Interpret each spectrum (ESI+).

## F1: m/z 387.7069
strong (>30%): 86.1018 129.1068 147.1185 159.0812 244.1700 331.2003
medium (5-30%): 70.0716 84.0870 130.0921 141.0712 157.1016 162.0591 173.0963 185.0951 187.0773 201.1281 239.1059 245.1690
Fragments with one fitting formula: 147.1185 C11H15+, 141.0712 C11H9+. No formula scored well. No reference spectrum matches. RT 154 s.

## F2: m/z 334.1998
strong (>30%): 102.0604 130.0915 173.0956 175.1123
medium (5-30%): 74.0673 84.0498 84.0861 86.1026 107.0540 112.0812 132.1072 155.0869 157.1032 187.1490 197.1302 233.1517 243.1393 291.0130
Fragments with one fitting formula: 157.1032 C12H13+, 155.0869 C12H11+. No formula scored well. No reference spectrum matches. RT 144 s.

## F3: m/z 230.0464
strong (>30%): 162.0594 [C6H12NO2S+ (CHNaO2 lost)] 163.0639
medium (5-30%): 70.0724 72.0872 84.0859 86.1017 116.0550 [C5H10NS+ (C2H3NaO4 lost)] 116.0754 117.0582 134.0641 [C5H12NOS+ (C2HNaO3 lost)] 144.0476 145.0519 192.0378 202.0249 208.0337 210.0485 228.0587 230.0476 [precursor]
Ion C7H13NNaO4S+, likely [M+Na]+ of C7H13NO4S; structure open. Likely class: Carboxylic acids and derivatives. Another ion of the same compound would help confirm this. RT 157 s.

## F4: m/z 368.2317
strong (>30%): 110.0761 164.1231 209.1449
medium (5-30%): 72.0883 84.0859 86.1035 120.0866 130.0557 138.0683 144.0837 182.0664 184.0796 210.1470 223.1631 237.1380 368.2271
Tentative composition C17H30N5O4+. This scan alone may not settle the call. Some main peaks are unassigned, so the spectrum may be mixed. RT 129 s.

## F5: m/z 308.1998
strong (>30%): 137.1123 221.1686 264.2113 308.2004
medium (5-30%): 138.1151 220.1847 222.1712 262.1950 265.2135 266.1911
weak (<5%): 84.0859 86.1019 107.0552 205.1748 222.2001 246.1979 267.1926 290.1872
Tentative composition C16H26N3O3+. This scan alone may not settle the call. RT 150 s.

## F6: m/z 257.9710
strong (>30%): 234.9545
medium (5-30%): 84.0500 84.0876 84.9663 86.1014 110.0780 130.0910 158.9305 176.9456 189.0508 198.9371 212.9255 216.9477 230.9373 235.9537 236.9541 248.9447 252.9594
Reads as inorganic or metal-containing ion. RT 106 s.

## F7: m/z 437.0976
strong (>30%): 162.0597 230.0464 [C12H8NO4+]
medium (5-30%): 208.0646 231.0495 264.0215 282.0321
weak (<5%): 163.0630 190.0541 202.0223 209.0685 220.0321 238.0423 246.0115 256.0525 265.0250 283.0350 300.0422 411.0789
Tentative composition C20H18N2NaO8+. RT 160 s.

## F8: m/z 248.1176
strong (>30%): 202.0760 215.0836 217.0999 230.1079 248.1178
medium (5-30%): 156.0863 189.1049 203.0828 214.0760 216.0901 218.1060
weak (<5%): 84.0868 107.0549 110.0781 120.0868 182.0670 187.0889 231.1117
Precursor loses H2O to 230.1079, CH4O to 216.0901, C2H6O to 202.0760. Formula candidates: C10H19ClN3O2+, score 0.09. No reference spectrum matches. RT 150 s.

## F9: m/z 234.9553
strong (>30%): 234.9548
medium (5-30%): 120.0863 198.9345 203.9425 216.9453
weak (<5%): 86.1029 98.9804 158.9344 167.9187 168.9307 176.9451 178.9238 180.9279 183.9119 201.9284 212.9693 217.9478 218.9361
Reads as inorganic or metal-containing ion. RT 124 s.

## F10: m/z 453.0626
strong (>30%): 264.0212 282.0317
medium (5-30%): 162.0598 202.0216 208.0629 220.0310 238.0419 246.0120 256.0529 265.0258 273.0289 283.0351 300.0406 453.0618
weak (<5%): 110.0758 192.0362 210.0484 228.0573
Formula candidates: C18H17N2O10S+, score 0.19. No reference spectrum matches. RT 161 s.

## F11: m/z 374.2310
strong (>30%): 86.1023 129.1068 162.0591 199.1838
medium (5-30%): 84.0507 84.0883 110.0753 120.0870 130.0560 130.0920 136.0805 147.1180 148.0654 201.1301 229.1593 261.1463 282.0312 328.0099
Tentative composition C17H32N3O6+. Some main peaks are unassigned, so the spectrum may be mixed. RT 165 s.

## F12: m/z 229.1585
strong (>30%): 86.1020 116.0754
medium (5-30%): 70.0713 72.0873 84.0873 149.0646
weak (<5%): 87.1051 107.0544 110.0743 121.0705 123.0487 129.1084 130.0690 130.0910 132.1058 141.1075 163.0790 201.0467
Tentative composition C16H21O+. May be an in-source fragment. Some main peaks are unassigned, so the spectrum may be mixed. RT 148 s.

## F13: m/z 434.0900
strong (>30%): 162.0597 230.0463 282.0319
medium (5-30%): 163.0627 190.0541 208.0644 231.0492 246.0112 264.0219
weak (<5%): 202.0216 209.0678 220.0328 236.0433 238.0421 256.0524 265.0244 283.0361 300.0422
Formula candidates: C15H20N3O10S+, score 0.11. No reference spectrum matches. RT 160 s.

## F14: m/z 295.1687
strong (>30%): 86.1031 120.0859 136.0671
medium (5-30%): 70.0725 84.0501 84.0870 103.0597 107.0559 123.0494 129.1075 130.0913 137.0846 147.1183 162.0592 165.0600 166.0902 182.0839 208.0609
Tentative composition C15H23N2O4+. This scan alone may not settle the call. Some main peaks are unassigned, so the spectrum may be mixed. RT 153 s.

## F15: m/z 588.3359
strong (>30%): 86.1020 147.0811 [C10H11O+] 199.1844 218.1175 227.1797 [C17H23+] 362.1700 [C13H24N5O7+] 588.3351 [precursor]
medium (5-30%): 130.0548 198.0914 200.1878 201.0912 240.1372 284.2003 311.1739 329.1852 344.1597 [C13H22N5O6+] 353.2210 371.2321
Ion C25H46N7O9+, likely [M+H]+ of C25H45N7O9; structure open. Likely class: Polypeptides. This scan alone may not settle the call. RT 166 s.

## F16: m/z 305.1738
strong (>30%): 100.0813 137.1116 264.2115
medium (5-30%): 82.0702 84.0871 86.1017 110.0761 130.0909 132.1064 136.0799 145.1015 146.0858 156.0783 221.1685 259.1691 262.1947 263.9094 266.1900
Tentative composition C13H25N2O6+. This scan alone may not settle the call. Some main peaks are unassigned, so the spectrum may be mixed. RT 144 s.

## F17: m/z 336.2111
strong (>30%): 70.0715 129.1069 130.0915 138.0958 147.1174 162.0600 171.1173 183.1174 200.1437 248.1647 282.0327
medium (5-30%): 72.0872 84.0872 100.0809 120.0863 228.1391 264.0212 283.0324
Formula candidates: C19H31NO2P+, score 0.22. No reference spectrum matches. RT 163 s.

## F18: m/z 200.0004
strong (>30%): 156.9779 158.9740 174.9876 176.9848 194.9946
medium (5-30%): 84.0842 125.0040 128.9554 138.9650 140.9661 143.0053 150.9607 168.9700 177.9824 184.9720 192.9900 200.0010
Reads as inorganic or metal-containing ion. RT 121 s.

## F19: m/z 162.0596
strong (>30%): 89.0445 116.0547 [C5H10NS+ (CH2O2 lost)] 134.0647 [C5H12NOS+ (CO lost)] 144.0496 [C6H10NOS+ (H2O lost)] 162.0596 [precursor]
medium (5-30%): 106.0699 [C4H12NS+ (C2O2 lost)] 107.0546 [C4H11OS+ (C2HNO lost)] 117.0602 133.0571
weak (<5%): 77.0450 79.0603 90.0488 91.0597 95.0535 105.0500 143.0410 145.0535 154.0452
Ion C6H12NO2S+, likely [M+H]+ of C6H11NO2S; structure open. This scan alone may not settle the call. RT 157 s.

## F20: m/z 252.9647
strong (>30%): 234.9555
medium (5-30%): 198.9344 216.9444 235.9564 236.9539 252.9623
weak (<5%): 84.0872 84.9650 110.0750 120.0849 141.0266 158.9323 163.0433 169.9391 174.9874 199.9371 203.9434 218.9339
Reads as inorganic or metal-containing ion. RT 116 s.

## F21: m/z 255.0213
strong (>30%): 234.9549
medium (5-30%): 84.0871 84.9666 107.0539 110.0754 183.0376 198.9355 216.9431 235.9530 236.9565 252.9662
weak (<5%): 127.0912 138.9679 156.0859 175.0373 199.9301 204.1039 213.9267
Reads as inorganic or metal-containing ion. RT 145 s.

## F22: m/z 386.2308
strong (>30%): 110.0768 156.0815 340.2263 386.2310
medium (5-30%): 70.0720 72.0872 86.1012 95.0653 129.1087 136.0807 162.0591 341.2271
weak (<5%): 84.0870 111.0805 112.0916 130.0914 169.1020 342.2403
Tentative composition C18H32N3O6+. This scan alone may not settle the call. RT 166 s.

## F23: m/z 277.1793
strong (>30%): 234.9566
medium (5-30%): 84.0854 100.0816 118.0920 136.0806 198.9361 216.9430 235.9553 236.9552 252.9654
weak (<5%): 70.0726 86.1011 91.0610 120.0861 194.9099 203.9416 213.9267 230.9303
Tentative composition C17H25O3+. The call may need more than this one scan. Some main peaks are unassigned, so the spectrum may be mixed. RT 93 s.

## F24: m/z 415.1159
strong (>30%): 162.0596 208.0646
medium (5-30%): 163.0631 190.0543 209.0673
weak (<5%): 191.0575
Ion formula C20H19N2O8+; adduct and structure open. RT 161 s.

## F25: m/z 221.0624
strong (>30%): 108.0731 185.0868 [C9H14ClN2+ (HCl lost)] 186.0943
medium (5-30%): 84.0870 107.0654 110.0775 120.0854 159.0845 169.0685 170.0776 174.9873 221.0631 [precursor]
Tentative composition C9H15Cl2N2+. This scan alone may not settle the call. RT 111 s.

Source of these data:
Organism or sample type: Mus musculus
Instrument: impact
Preparation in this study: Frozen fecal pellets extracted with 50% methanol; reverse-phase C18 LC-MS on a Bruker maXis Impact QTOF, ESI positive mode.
Sample: infection phase: post; treatment: Trypanosoma cruzi infection (CL+Luc); time: day 64 post-infection; health: Chagas disease (infected); method: LC-MS C18 positive ESI, maXis Impact; extract: 50% methanol; latitude and longitude as deposited: 32.84 N, 117.26 W; material: feces
MassIVE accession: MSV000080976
